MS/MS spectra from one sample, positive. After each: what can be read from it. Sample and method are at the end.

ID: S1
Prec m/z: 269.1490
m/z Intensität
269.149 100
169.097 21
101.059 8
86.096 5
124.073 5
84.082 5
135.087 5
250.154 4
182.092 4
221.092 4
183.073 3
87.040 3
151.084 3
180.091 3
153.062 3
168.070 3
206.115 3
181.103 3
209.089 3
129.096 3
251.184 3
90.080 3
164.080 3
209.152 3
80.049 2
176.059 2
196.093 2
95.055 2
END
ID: Fragments with one fitting formula: 169.097 C8H13N2O2+, 101.059 C5H9O2+, 86.096 C5H12N+, 80.049 C5H6N+. Commonly read as 86.096 (leucine or isoleucine immonium), though other structures fit. No formula scored well. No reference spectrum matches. RT = 0.6 min

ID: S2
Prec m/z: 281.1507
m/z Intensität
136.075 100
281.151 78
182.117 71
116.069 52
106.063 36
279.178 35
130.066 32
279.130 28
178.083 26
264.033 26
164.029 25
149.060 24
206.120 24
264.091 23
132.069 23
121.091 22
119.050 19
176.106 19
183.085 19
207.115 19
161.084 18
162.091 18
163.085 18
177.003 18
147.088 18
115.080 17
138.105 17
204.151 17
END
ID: Mass differences fit C2H5NO2 to 206.120. Fragments with one fitting formula: 136.075 C8H10NO+. Commonly read as 136.075 (tyrosine immonium), though other structures fit. No formula scored well. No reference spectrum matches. RT = 0.6 min

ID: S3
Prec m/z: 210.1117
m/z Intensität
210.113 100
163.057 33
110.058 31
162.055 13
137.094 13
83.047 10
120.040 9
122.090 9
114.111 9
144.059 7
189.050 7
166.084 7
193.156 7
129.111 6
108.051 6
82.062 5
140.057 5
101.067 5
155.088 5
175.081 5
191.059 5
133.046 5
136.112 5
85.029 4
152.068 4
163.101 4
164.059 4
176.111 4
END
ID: Best ion formula, uncertain: C11H16NO3+. RT = 0.6 min

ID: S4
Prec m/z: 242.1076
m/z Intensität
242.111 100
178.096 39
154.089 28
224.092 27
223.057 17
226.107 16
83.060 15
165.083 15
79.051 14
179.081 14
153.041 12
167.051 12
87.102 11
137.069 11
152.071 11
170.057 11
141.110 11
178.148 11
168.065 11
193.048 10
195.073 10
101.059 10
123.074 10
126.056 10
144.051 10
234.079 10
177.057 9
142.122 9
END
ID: Fragments with one fitting formula: 83.060 C4H7N2+. No formula scored well. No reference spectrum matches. RT = 0.6 min

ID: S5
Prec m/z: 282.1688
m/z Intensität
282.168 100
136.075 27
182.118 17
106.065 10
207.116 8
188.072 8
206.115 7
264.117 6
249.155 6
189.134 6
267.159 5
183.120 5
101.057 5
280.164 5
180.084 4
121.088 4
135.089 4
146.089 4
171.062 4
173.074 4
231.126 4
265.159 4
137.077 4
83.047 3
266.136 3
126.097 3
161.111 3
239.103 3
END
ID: Best ion formula, uncertain: C15H24NO4+. RT = 0.6 min

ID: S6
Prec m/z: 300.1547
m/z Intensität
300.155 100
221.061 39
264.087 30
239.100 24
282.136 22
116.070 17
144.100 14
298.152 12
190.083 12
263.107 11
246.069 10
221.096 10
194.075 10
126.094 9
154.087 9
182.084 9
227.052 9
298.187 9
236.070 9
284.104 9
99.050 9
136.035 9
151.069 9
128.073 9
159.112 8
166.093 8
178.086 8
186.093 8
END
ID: Fragments with one fitting formula: 159.112 C7H15N2O2+, 116.070 C5H10NO2+. No formula scored well. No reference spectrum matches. RT = 0.7 min

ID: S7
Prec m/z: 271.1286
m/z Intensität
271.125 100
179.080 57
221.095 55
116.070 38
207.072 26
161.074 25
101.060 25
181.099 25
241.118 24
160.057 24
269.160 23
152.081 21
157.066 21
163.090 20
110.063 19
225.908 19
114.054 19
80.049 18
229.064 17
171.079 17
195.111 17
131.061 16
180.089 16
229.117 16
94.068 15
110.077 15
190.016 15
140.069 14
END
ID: Mass differences fit CH2O to 241.118, C2H2O to 229.117. Fragments with one fitting formula: 152.081 C7H10N3O+, 116.070 C5H10NO2+, 114.054 C5H8NO2+, 80.049 C5H6N+. No formula scored well. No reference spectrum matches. RT = 0.7 min

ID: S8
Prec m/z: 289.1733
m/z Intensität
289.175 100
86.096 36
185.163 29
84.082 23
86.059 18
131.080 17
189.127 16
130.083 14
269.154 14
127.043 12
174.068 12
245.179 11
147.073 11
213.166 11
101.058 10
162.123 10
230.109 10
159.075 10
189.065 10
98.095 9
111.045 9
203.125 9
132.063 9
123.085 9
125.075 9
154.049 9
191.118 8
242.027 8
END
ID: Fragments with one fitting formula: 86.096 C5H12N+, 86.059 C4H8NO+. Commonly read as 86.096 (leucine or isoleucine immonium), though other structures fit. No formula scored well. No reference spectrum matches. RT = 0.7 min

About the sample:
Species: Homo sapiens
Acquired on: maXis
Clinical group: liver cirrhosis
Extract: methanol-water (1:1)
Method: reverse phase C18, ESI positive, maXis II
Material: feces
Study: twin study
Tags: fecal, NAFLD, twins
MassIVE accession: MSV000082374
